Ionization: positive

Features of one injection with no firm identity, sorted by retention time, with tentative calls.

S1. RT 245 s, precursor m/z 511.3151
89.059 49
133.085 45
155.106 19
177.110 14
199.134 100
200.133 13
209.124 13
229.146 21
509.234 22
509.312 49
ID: Low-mass fragments fit 155.106 C9H15O2+, 133.085 C6H13O3+, 89.059 C4H9O2+. Often a marker: 133.085 (polyethylene glycol unit), 89.059 (polyethylene glycol unit); isomers are possible.

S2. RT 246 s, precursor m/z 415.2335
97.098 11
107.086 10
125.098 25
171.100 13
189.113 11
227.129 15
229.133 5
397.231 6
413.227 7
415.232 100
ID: Best ion formula, uncertain: C21H35O8+. This ion alone may not settle the call.

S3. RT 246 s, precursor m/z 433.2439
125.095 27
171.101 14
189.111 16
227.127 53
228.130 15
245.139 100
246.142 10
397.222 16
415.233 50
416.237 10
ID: Best ion formula, uncertain: C21H37O9+. This scan alone may not settle the call.

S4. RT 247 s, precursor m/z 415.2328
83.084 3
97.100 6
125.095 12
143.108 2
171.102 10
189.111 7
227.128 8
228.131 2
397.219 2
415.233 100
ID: Best ion formula, uncertain: C21H35O8+.
Fragment ions: 97.100 C7H13+; 125.095 C8H13O+; 171.102 C9H15O3+; 189.111 C9H17O4+; 397.219 C21H33O7+ (loss of H2O); 415.233 C21H35O8+ (precursor)

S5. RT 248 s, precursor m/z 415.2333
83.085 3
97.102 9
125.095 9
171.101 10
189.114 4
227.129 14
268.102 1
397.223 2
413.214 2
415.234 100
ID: Best ion formula, uncertain: C21H35O8+. This ion alone may not settle the call.
Fragment ions: 83.085 C6H11+; 97.102 C7H13+; 125.095 C8H13O+; 171.101 C9H15O3+; 415.234 C21H35O8+ (precursor)

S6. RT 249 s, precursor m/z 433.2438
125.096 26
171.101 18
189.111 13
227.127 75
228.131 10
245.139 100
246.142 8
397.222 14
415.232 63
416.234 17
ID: Composition C21H37O9+; not identified further.
Fragment ions: 125.096 C8H13O+; 171.101 C9H15O3+; 189.111 C9H17O4+; 227.127 C12H19O4+; 397.222 C21H33O7+ (loss of 2 H2O); 415.232 C21H35O8+ (loss of H2O)

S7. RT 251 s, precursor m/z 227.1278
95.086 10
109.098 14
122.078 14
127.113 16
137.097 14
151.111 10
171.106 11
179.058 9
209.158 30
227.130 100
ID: Precursor loses C5H8O4 to 95.086. Low-mass fragments fit 95.086 C7H11+.

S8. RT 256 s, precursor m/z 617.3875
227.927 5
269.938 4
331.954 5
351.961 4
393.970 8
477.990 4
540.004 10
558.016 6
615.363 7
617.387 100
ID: Best ion formula, uncertain: C30H58NaO11+. This scan alone may not settle the call.

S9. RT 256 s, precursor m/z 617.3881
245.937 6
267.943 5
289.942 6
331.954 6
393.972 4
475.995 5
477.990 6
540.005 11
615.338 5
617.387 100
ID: Best ion formula, uncertain: C30H58NaO11+. This scan alone may not settle the call.

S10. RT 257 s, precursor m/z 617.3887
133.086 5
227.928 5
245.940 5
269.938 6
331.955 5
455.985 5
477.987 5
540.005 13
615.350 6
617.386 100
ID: Best ion formula, uncertain: C30H58NaO11+. This scan alone may not settle the call.

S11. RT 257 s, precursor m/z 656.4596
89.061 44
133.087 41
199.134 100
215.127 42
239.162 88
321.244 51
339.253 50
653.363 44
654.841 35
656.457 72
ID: Not annotated.

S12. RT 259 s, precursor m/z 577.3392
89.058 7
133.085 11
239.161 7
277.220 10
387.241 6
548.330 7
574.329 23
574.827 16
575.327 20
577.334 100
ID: Best ion formula, uncertain: C32H49O9+. This scan alone may not settle the call.

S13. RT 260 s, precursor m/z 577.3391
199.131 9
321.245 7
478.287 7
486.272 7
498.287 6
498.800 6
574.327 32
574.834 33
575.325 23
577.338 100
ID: Best ion formula, uncertain: C32H49O9+. This scan alone may not settle the call.

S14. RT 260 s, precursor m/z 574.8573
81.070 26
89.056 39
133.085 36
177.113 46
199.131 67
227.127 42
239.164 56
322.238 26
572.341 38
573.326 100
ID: Not annotated.

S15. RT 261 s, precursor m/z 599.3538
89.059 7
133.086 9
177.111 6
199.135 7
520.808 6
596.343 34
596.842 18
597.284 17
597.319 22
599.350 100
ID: Low-mass fragments fit 133.086 C6H13O3+, 89.059 C4H9O2+. Often a marker: 133.086 (polyethylene glycol unit), 89.059 (polyethylene glycol unit); isomers are possible.

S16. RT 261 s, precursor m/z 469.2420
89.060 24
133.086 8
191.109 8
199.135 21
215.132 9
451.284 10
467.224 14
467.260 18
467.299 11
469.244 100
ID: Low-mass fragments fit 133.086 C6H13O3+, 89.060 C4H9O2+. Often a marker: 133.086 (polyethylene glycol unit), 89.060 (polyethylene glycol unit); isomers are possible.

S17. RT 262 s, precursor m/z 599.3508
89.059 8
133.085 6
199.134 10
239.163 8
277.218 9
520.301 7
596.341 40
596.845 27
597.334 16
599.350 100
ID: Low-mass fragments fit 133.085 C6H13O3+, 89.059 C4H9O2+. Often a marker: 89.059 (polyethylene glycol unit); isomers are possible.

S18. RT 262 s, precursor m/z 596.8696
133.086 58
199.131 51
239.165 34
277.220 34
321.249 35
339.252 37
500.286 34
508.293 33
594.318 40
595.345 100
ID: Low-mass fragments fit 133.086 C6H13O3+. Often a marker: 133.086 (polyethylene glycol unit); isomers are possible.

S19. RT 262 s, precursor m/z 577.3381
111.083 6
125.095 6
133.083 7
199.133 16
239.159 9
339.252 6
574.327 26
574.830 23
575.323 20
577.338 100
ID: Best ion formula, uncertain: C32H49O9+. This scan alone may not settle the call.

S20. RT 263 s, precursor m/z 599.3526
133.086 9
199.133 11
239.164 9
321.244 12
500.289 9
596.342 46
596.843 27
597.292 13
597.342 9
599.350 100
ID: Low-mass fragments fit 133.086 C6H13O3+. Often a marker: 133.086 (polyethylene glycol unit); isomers are possible.

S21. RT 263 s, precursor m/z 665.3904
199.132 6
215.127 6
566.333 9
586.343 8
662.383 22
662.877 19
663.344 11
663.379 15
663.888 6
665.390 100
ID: Unknown.

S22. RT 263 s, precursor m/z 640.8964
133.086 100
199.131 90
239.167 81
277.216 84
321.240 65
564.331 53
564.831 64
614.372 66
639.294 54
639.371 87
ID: Low-mass fragments fit 133.086 C6H13O3+. Often a marker: 133.086 (polyethylene glycol unit); isomers are possible.

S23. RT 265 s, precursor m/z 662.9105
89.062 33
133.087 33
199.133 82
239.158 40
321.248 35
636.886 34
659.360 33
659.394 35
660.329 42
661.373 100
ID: Unassigned.

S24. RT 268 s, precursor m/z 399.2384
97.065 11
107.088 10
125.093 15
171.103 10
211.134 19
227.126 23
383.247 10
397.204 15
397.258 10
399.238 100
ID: Best ion formula, uncertain: C21H35O7+. This scan alone may not settle the call.

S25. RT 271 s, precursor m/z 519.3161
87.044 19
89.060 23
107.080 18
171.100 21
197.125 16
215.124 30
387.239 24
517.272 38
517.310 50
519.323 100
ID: Low-mass fragments fit 89.060 C4H9O2+, 87.044 C4H7O2+. Often a marker: 89.060 (polyethylene glycol unit); isomers are possible.

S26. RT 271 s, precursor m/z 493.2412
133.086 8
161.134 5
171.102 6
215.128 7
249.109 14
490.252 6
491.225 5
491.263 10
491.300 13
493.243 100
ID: Low-mass fragments fit 171.102 C9H15O3+, 133.086 C6H13O3+. Often a marker: 133.086 (polyethylene glycol unit); isomers are possible.

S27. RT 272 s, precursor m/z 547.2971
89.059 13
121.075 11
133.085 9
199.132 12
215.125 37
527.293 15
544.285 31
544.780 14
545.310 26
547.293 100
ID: Low-mass fragments fit 121.075 C7H9N2+, 89.059 C4H9O2+. Often a marker: 89.059 (polyethylene glycol unit); isomers are possible.

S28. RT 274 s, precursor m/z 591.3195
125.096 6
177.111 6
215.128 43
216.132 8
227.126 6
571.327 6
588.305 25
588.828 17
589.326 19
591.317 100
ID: Low-mass fragments fit 125.096 C8H13O+.

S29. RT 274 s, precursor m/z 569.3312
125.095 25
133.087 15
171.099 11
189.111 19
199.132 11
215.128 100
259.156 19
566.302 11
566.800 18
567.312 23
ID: Best ion formula, uncertain: C30H49O10+.
Fragment ions: 125.095 C8H13O+; 189.111 C9H17O4+; 199.132 C11H19O3+; 215.128 C11H19O4+

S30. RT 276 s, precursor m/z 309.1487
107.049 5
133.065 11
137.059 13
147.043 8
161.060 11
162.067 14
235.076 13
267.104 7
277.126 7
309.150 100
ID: Low-mass fragments fit 107.049 C7H7O+.
